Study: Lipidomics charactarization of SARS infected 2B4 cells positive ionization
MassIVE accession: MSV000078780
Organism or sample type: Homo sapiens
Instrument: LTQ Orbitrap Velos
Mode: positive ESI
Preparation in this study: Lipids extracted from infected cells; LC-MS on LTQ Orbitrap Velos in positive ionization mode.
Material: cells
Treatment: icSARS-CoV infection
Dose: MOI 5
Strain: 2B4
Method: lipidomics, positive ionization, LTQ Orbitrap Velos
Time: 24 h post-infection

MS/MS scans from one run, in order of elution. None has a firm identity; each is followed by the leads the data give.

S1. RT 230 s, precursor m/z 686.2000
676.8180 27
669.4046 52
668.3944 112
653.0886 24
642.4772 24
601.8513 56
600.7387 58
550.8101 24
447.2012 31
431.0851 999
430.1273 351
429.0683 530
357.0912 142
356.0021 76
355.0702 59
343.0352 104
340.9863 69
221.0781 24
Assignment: Candidate ion formulas, none certain: C31H37NNaO15+ (score 0.32, explains 68%). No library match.

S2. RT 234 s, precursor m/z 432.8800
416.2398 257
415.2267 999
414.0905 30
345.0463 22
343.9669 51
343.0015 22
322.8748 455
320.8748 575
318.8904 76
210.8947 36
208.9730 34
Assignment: Likely inorganic or metal-containing ion. A better scan would help confirm this.

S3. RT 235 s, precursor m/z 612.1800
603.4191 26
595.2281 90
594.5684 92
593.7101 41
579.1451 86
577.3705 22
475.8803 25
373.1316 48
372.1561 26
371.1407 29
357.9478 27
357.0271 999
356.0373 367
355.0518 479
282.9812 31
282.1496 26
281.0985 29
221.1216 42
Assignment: Likely siloxane background ion. A better scan would help confirm this.

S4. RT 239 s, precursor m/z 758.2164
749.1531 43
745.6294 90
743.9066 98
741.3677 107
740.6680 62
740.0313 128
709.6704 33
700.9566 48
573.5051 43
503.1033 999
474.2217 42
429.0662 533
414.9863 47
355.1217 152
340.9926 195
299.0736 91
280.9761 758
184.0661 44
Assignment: Likely siloxane background ion. A better scan would help confirm this.

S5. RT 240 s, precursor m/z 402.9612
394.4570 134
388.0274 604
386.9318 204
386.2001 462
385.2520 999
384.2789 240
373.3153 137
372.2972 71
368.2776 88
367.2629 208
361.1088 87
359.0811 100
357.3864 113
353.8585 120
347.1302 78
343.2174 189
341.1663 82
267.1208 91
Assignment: Likely inorganic or metal-containing ion. A better scan would help confirm this.

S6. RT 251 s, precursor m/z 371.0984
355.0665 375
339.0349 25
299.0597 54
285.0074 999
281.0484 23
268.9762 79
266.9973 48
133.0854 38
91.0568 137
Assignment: Likely siloxane background ion. A better scan would help confirm this.

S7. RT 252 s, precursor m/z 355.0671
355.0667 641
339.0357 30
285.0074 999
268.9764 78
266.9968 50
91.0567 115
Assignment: Likely siloxane background ion.

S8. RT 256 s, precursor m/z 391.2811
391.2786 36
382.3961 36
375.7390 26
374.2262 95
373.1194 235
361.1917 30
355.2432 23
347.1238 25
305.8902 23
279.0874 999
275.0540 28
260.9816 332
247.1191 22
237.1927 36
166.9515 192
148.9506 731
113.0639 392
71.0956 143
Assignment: Best ion formula, uncertain: C24H39O4+. A better scan would help confirm this. Some main peaks are unassigned, so the spectrum may be mixed.

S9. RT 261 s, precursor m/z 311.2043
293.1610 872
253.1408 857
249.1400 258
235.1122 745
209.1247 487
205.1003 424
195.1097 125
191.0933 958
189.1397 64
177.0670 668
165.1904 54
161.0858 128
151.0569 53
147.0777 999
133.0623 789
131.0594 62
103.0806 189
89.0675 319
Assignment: Best ion formula, uncertain: C14H31O7+. A better scan would help confirm this. Some main peaks are unassigned, so the spectrum may be mixed.

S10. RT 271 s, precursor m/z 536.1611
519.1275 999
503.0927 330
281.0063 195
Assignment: Likely siloxane background ion. A better scan would help confirm this.

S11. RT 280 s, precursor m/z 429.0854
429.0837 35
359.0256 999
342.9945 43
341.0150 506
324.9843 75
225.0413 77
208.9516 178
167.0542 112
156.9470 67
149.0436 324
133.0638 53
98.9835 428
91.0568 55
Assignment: Likely siloxane background ion.

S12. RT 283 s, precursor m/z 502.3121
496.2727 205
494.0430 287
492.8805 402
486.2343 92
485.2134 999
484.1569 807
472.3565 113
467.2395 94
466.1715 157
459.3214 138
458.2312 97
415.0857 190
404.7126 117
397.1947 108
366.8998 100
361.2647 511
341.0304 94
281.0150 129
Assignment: Best ion formula, uncertain: C29H44NO6+. A better scan would help confirm this. Some main peaks are unassigned, so the spectrum may be mixed.

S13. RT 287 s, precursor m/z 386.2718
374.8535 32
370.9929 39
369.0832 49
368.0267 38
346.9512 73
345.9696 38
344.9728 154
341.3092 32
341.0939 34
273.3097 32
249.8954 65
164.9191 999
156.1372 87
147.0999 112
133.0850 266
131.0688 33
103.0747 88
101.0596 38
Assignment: Best ion formula, uncertain: C17H40NO8+. Some main peaks are unassigned, so the spectrum may be mixed.

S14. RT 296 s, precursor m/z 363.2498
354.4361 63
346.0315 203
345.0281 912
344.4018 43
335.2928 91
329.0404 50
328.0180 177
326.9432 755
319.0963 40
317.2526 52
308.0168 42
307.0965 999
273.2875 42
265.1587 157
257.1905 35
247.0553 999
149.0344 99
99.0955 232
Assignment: Best ion formula, uncertain: C22H35O4+. A better scan would help confirm this. Some main peaks are unassigned, so the spectrum may be mixed.

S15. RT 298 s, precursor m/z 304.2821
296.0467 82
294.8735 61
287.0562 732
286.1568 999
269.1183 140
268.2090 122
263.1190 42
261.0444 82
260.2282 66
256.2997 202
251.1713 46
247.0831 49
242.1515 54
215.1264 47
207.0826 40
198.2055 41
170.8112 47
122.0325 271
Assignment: Ion formula C17H38NO3+; adduct and structure open. A better scan would help confirm this. Some main peaks are unassigned, so the spectrum may be mixed.

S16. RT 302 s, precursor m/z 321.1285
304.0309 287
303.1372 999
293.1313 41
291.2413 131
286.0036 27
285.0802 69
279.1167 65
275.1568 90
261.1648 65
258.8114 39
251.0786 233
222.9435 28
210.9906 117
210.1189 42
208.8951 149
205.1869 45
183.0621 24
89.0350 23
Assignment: Best ion formula, uncertain: C15H22NaO6+. A better scan would help confirm this. Some main peaks are unassigned, so the spectrum may be mixed.

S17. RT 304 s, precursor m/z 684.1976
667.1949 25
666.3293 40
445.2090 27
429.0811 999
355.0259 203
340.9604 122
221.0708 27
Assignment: Likely siloxane background ion. A better scan would help confirm this.

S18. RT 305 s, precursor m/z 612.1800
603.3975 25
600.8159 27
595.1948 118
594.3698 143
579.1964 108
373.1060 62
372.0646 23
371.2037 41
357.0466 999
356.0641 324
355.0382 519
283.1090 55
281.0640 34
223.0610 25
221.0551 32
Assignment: Likely siloxane background ion. A better scan would help confirm this.

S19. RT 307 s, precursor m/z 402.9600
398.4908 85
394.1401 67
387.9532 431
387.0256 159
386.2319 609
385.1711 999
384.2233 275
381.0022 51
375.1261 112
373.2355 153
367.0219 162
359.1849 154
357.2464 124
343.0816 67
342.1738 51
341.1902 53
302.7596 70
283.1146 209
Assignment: Likely inorganic or metal-containing ion. A better scan would help confirm this.

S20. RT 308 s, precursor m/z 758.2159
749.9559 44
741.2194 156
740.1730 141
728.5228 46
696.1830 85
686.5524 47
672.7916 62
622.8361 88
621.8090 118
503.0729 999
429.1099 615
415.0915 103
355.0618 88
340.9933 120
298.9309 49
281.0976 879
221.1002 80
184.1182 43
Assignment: Likely siloxane background ion. A better scan would help confirm this.

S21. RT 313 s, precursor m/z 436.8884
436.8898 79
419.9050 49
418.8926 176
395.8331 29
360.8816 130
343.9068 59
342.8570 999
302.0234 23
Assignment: Likely inorganic or metal-containing ion.

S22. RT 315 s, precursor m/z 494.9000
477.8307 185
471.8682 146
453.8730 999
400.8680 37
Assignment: Likely inorganic or metal-containing ion. A better scan would help confirm this.

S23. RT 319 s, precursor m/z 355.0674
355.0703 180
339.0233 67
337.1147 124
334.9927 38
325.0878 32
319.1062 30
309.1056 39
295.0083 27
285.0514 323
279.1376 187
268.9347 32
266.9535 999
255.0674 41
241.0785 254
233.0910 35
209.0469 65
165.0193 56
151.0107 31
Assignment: Likely siloxane background ion. A better scan would help confirm this.

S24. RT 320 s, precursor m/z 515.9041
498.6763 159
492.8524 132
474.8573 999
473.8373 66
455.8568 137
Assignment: Likely inorganic or metal-containing ion.

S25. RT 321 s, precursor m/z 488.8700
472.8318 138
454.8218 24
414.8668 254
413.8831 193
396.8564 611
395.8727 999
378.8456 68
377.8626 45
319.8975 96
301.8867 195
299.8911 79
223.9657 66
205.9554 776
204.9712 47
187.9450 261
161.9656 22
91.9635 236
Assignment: Likely inorganic or metal-containing ion.
